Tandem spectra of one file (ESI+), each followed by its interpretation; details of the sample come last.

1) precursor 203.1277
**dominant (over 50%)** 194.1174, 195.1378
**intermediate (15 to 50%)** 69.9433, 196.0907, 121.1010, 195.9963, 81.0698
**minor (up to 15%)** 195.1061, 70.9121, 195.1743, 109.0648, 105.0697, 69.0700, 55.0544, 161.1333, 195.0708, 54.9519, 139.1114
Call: Ion formula probably C10H19O4+. The call may need more than this one scan. Some main peaks are unassigned, so the spectrum may be mixed.

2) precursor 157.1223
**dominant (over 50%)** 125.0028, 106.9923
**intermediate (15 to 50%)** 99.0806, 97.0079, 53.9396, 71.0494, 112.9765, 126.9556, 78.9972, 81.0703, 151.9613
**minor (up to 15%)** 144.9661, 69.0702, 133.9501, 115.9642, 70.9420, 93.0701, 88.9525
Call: Ion C9H17O2+, likely [M+H]+ of C9H16O2; structure open. Some main peaks are unassigned, so the spectrum may be mixed.

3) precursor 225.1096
**dominant (over 50%)** 225.1109 [precursor], 149.0960 [C10H13O+], 207.1378, 93.0698 [C7H9+]
**intermediate (15 to 50%)** 105.0699 [C8H9+], 194.1177, 67.0542 [C5H7+], 195.1374, 147.1170, 79.0542 [C6H7+], 83.0857 [C6H11+], 81.0697 [C6H9+], 121.1011 [C9H13+], 107.0856 [C8H11+], 91.0540 [C7H7+], 97.0649 [C6H9O+], 95.0856 [C7H11+], 95.0492 [C6H7O+]
Call: Ion formula probably C10H18NaO4+. The call may need more than this one scan. Confidence 0.79.

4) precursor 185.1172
**dominant (over 50%)** 71.0493 [C4H7O+]
**intermediate (15 to 50%)** 167.1065 [C10H15O2+], 113.9636, 79.0542 [C6H7+], 121.1010 [C9H13+], 139.1118 [C9H15O+], 117.9799, 97.0647 [C6H9O+], 93.0702 [C7H9+], 131.9740
**minor (up to 15%)** 185.1149, 107.0854 [C8H11+], 149.0963 [C10H13O+], 69.0700 [C5H9+], 116.9718, 161.9446, 53.9394, 159.9689
Call: Ion C10H17O3+, likely [M+H]+ of C10H16O3; structure open. Confidence 0.79.

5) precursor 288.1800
**dominant (over 50%)** 194.1177 [C11H16NO2+]
**intermediate (15 to 50%)** 195.1385 [C12H19O2+], 139.0058, 195.1036, 141.0037
**minor (up to 15%)** 212.2047, 107.1180, 197.9280, 102.0603, 263.2550
Call: Ion formula probably C14H26NO5+. Confidence 0.77.

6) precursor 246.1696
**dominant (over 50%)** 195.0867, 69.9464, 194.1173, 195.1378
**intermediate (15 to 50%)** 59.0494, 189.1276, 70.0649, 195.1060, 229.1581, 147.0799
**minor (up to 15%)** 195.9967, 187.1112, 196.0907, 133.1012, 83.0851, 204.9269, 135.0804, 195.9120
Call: Fragments with one fitting formula: 83.0851 C6H11+, 70.0649 C4H8N+, 59.0494 C3H7O+. Often a marker: 70.0649 (proline immonium); isomers are possible. No confident formula. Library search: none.

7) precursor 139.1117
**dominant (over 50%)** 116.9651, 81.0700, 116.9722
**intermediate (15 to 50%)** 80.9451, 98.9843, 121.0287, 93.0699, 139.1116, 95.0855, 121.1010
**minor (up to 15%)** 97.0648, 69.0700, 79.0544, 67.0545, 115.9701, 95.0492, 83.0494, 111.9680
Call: The ion is C9H15O+. Some main peaks are unassigned, so the spectrum may be mixed.

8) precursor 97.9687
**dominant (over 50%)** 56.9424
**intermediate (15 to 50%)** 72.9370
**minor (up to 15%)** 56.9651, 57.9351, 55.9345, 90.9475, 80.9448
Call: Likely inorganic or metal-containing ion. Confidence 0.80.

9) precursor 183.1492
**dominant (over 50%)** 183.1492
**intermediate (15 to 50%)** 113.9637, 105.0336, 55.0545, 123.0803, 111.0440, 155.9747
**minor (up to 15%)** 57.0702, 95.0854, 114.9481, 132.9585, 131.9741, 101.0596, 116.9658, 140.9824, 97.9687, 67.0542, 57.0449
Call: Fragments with one fitting formula: 123.0803 C8H11O+, 95.0854 C7H11+, 67.0542 C5H7+, 57.0702 C4H9+, 57.0449 C2H5N2+, 55.0545 C4H7+. No confident formula. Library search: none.

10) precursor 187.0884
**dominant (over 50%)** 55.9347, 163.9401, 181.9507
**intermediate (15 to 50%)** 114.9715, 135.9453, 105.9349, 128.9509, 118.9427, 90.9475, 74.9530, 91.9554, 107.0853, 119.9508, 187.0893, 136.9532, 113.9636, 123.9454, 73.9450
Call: Fragments with one fitting formula: 107.0853 C8H11+. No confident formula. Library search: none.

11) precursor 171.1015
**dominant (over 50%)** 83.0857 [C6H11+], 89.0710, 72.0446
**intermediate (15 to 50%)** 55.0546 [C4H7+], 69.0701 [C5H9+], 171.0999 [precursor], 111.0804 [C7H11O+], 93.0698 [C7H9+], 148.9771
**minor (up to 15%)** 125.1120, 113.9637, 130.9666, 122.9691, 131.9740, 118.9630, 67.0541 [C5H7+], 72.9373, 85.0281 [C4H5O2+]
Call: Ion formula probably C9H15O3+. The call may need more than this one scan. Confidence 0.68.

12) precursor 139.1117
**dominant (over 50%)** 116.9654, 69.0702 [C5H9+], 93.0701 [C7H9+], 139.1118 [precursor]
**intermediate (15 to 50%)** 95.0857 [C7H11+], 121.0284, 98.9839, 80.9451, 69.8874, 81.0701 [C6H9+], 116.9719, 121.1012 [C9H13+], 97.0648 [C6H9O+], 79.0544 [C6H7+], 67.0545 [C5H7+], 74.0964
**minor (up to 15%)** 55.0546 [C4H7+], 121.0395
Call: The ion is C9H15O+. Confidence 0.99.

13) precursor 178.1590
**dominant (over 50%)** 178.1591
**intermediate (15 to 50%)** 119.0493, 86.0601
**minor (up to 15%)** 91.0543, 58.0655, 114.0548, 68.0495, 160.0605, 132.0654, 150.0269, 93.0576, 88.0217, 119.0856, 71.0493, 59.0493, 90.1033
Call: Ion C12H20N+, likely [M+H]+ of C12H19N; structure open.

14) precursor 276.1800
**dominant (over 50%)** 99.0441 [C5H7O2+]
**intermediate (15 to 50%)** 195.1376 [C12H19O2+]
**minor (up to 15%)** 195.1030, 195.9973, 194.1185 [C11H16NO2+], 226.8946, 97.0653 [C6H9O+], 91.1292
Call: Ion formula probably C13H26NO5+. Confidence 0.71.

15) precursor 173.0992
**dominant (over 50%)** 93.0369 [C3H9OS+], 75.0261 [C3H7S+], 81.0701 [C6H9+], 111.0443
**intermediate (15 to 50%)** 155.0704, 173.0982 [precursor], 101.0598, 95.0159, 131.0525 [C6H11OS+], 149.9410, 55.0546 [C4H7+]
**minor (up to 15%)** 109.0452, 131.0856, 83.0493 [C5H7O+], 67.0543 [C5H7+], 90.9029, 57.0702 [C4H9+], 79.0542 [C6H7+]
Call: Ion formula probably C9H17OS+. Confidence 0.53.
